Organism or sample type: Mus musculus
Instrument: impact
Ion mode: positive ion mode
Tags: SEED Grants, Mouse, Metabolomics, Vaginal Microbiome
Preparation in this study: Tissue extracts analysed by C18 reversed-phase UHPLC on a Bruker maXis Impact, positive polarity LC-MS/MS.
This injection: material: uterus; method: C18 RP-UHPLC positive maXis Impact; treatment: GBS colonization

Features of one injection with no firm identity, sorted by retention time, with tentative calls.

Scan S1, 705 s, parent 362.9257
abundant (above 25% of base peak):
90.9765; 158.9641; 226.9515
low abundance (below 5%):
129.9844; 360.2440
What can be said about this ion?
Reads as inorganic or metal-containing ion. Confidence 0.80.

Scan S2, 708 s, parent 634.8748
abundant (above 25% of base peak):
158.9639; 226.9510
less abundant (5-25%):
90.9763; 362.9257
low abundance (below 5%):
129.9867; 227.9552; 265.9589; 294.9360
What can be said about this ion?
Reads as inorganic or metal-containing ion. Confidence 0.80.

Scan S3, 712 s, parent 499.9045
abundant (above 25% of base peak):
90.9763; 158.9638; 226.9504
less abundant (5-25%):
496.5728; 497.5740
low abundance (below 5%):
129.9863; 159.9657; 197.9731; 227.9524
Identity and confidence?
Reads as inorganic or metal-containing ion. Confidence 0.80.

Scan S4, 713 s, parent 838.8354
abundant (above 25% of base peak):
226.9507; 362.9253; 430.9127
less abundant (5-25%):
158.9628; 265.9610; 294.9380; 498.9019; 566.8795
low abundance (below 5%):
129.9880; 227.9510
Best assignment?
Reads as salt cluster ion (C12H8O20F6Na11+). Confidence 0.89.

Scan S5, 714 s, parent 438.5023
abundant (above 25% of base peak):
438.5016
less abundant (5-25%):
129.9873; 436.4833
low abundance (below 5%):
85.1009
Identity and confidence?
Tentative composition C30H64N+. This scan alone may not settle the call.

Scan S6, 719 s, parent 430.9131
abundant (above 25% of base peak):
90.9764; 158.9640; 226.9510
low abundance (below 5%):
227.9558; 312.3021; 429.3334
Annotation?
Reads as inorganic or metal-containing ion. Confidence 0.80.

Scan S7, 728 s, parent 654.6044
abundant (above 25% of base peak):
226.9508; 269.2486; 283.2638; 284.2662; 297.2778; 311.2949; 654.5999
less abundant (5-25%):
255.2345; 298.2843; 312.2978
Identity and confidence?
Tentative composition C40H80NO5+.
Annotated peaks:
269.2486 C17H33O2+
283.2638 C18H35O2+
297.2778 C19H37O2+
311.2949 C20H39O2+
654.5999 precursor

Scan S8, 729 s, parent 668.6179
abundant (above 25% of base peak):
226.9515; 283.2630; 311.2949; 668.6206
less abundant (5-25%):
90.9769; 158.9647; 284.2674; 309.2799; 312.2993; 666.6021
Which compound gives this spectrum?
Tentative composition C41H82NO5+.
Annotated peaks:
283.2630 C18H35O2+
309.2799 C20H37O2+
311.2949 C20H39O2+
668.6206 precursor

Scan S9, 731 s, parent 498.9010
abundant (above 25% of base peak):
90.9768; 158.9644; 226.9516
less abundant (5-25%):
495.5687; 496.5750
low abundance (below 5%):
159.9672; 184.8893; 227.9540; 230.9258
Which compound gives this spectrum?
Reads as salt cluster ion (C7H3O10F6Na6+). Confidence 0.96.

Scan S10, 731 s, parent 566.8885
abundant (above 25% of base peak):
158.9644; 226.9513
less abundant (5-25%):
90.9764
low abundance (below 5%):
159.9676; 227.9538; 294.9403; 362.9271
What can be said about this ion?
Reads as inorganic or metal-containing ion. Confidence 0.80.

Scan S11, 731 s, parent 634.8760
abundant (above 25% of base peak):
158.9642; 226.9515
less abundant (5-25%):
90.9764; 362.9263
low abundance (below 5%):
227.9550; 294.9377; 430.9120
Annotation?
Reads as inorganic or metal-containing ion. Confidence 0.80.

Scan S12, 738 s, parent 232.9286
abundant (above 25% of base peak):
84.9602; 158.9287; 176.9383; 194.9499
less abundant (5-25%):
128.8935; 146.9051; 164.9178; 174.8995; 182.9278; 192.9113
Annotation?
Reads as inorganic or metal-containing ion. Confidence 0.80.

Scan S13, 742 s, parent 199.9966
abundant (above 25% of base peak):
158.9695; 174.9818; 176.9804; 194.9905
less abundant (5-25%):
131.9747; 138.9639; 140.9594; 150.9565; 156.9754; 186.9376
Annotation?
Reads as inorganic or metal-containing ion. Confidence 0.80.

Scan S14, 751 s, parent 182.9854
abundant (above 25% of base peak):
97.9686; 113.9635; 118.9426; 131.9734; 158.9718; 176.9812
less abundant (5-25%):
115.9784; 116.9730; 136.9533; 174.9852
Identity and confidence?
Reads as inorganic or metal-containing ion. Confidence 0.80.
